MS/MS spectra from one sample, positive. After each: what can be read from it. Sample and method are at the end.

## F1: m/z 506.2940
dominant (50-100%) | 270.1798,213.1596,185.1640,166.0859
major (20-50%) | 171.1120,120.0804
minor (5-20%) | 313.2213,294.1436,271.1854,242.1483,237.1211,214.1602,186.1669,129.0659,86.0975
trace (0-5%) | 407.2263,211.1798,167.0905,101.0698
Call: Main product ions: 270.1798 C13H24N3O3+, 213.1596 C11H21N2O2+, 185.1640 C10H21N2O+, 166.0859 C9H12NO2+. Ion C25H40N5O6+, likely [M+H]+ of C25H39N5O6; structure open. (p = 0.89). tR 3.7 min.

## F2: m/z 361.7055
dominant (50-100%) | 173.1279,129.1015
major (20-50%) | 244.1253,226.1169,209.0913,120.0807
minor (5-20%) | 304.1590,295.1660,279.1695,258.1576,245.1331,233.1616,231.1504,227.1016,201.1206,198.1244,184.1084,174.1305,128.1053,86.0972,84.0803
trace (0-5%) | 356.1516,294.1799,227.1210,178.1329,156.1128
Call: By mass alone: 120.0807 C8H10N+, 86.0972 C5H12N+, 84.0803 C5H10N+. Possible markers: 120.0807 (phenylalanine immonium), 86.0972 (leucine or isoleucine immonium). No formula scored well. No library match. tR 3.7 min.

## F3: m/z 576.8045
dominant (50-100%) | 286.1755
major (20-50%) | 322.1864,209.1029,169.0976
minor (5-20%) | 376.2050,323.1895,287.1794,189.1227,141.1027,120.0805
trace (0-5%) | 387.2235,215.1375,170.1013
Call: By mass alone: 141.1027 C7H13N2O+, 120.0805 C8H10N+. No formula scored well. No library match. tR 3.8 min.

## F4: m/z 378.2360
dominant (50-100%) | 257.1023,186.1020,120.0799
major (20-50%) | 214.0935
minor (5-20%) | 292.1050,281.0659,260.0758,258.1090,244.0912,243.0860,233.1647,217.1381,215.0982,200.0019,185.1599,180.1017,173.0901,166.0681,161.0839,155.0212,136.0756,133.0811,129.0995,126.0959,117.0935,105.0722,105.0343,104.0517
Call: Fragment formulas: 186.1020 C11H12N3+, 180.1017 C10H14NO2+, 120.0799 C8H10N+. Best ion formula, uncertain: C20H32N3O4+. (p = 0.54). tR 3.8 min.
Ranked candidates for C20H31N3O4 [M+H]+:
- Phe-Leu-Val, CC(C)CC(NC(=O)C(N)Cc1ccccc1)C(=O)NC(C(=O)O)C(C)C (0.05)
- Phe-Ile-Val, CCC(C)C(NC(=O)C(N)Cc1ccccc1)C(=O)NC(C(=O)O)C(C)C (0.03)
- Leu-Phe-Val, CC(C)CC(N)C(=O)NC(Cc1ccccc1)C(=O)NC(C(=O)O)C(C)C (0.03)
- something else (0.89)

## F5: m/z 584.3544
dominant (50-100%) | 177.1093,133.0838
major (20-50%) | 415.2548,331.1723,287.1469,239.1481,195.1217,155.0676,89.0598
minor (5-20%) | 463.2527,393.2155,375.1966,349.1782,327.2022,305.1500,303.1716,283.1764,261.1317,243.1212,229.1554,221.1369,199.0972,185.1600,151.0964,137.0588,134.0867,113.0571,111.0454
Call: By mass alone: 89.0598 C4H9O2+. Possible markers: 89.0598 (polyethylene glycol unit). No formula scored well. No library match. tR 3.8 min.

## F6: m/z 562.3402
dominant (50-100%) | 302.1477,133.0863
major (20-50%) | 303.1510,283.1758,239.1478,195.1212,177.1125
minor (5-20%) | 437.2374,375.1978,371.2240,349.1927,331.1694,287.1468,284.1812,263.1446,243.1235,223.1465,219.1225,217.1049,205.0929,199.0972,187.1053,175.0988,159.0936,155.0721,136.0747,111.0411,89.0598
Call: By mass alone: 133.0863 C6H13O3+, 89.0598 C4H9O2+. Possible markers: 133.0863 (polyethylene glycol unit). No formula scored well. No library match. tR 3.8 min.

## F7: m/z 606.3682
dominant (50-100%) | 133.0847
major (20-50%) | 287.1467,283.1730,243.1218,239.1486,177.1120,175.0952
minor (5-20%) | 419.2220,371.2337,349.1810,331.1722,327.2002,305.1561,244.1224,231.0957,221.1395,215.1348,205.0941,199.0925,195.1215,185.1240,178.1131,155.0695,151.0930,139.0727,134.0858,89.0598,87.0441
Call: By mass alone: 89.0598 C4H9O2+, 87.0441 C4H7O2+. Possible markers: 89.0598 (polyethylene glycol unit). No formula scored well. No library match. tR 3.9 min.

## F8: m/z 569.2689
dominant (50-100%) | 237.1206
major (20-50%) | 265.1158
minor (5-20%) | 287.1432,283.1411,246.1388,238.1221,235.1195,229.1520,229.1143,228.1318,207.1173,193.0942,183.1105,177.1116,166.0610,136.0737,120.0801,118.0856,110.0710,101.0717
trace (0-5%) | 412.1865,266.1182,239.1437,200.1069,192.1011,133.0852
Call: By mass alone: 120.0801 C8H10N+, 118.0856 C5H12NO2+, 101.0717 C4H9N2O+. No formula scored well. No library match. tR 3.9 min.

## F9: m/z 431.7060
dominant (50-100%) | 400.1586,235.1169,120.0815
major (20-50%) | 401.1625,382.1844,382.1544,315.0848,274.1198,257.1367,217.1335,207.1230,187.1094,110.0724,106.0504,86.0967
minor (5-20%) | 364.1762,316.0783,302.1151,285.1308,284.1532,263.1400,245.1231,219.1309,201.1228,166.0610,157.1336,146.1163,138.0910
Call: By mass alone: 120.0815 C8H10N+, 86.0967 C5H12N+. Possible markers: 120.0815 (phenylalanine immonium), 86.0967 (leucine or isoleucine immonium). No formula scored well. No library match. tR 3.9 min.

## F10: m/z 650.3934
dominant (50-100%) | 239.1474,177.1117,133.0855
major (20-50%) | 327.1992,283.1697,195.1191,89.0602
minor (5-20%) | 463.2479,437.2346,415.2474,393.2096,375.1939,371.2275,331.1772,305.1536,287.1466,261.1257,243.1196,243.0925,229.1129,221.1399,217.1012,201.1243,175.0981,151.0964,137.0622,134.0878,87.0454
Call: Ion C28H60NO15+, likely [M+NH4]+ of C28H56O15; structure open. A better scan would help confirm this. (p = 0.71). tR 3.9 min.
Ranked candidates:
- COC(=O)CCOCCOCCOCCOCCOCCOCCOCCOCCOCCOCCOCCOCCO as [M+NH4]+ (0.25)
- NOCCOCCOCCOCCOCCOCCOCCOCCOCCOCCOCCOCCOCCOCCO as [M+H]+ (0.12)
- CC(=O)OCCOCCOCCOCCOCCOCCOCCOCCOCCOCCOCCOCCOCCO as [M+NH4]+ (0.04)
- something else (0.59)

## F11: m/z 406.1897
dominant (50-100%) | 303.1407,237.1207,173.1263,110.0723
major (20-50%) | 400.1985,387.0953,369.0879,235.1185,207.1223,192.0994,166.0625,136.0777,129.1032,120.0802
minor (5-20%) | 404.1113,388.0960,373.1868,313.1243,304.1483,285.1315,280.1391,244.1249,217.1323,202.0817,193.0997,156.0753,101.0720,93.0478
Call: By mass alone: 120.0802 C8H10N+. Possible markers: 120.0802 (phenylalanine immonium). No formula scored well. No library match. tR 3.9 min.

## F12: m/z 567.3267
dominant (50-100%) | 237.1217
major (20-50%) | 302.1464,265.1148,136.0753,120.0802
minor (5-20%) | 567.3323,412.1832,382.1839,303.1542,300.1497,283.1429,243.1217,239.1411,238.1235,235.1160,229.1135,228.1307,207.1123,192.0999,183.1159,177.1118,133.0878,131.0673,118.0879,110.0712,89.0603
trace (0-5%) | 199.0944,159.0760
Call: By mass alone: 120.0802 C8H10N+, 89.0603 C4H9O2+. Possible markers: 120.0802 (phenylalanine immonium). No formula scored well. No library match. tR 3.9 min.

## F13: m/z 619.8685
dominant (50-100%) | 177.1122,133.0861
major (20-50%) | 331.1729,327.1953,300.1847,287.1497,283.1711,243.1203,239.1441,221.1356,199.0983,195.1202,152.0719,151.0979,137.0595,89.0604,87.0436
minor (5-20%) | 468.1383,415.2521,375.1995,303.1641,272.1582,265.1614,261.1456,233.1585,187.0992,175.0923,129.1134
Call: By mass alone: 89.0604 C4H9O2+, 87.0436 C4H7O2+. Possible markers: 89.0604 (polyethylene glycol unit). No formula scored well. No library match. tR 4.0 min.

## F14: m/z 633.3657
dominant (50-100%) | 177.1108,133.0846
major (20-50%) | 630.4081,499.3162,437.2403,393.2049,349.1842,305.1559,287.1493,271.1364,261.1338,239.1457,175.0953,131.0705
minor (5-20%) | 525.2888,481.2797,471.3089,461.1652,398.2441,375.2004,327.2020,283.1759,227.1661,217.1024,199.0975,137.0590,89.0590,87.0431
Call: Fragments: 287.1493 C14H23O6+, 271.1364 C10H23O8+, 261.1338 C12H21O6+, 177.1108 C8H17O4+, 175.0953 C8H15O4+, 133.0846 C6H13O3+. Best ion formula, uncertain: C28H57O15+. (p = 0.56). tR 4.0 min.
Ranked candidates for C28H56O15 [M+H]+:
- COC(=O)CCOCCOCCOCCOCCOCCOCCOCCOCCOCCOCCOCCOCCO (0.37)
- something else (0.63)

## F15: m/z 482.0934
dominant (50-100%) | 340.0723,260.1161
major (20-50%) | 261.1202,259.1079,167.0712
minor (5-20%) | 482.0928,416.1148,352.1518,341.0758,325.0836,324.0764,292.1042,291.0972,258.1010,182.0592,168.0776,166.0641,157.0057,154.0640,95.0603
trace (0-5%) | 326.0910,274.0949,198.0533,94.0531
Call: Main product ions: 416.1148 C22H18N5O2S+, 259.1079 C14H15N2O3+, 167.0712 C9H11O3+, 95.0603 C5H7N2+. The ion is C22H20N5O4S2+. Likely class: Benzene and substituted derivatives. (p = 0.99). tR 4.0 min.

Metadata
Organisms in the study include: Homo sapiens, Bacteria
Instrument: Orbitrap Fusion
Preparation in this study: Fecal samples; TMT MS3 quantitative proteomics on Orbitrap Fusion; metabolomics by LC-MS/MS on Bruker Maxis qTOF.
Dataset: UC Severity Multiomics MSV000082094
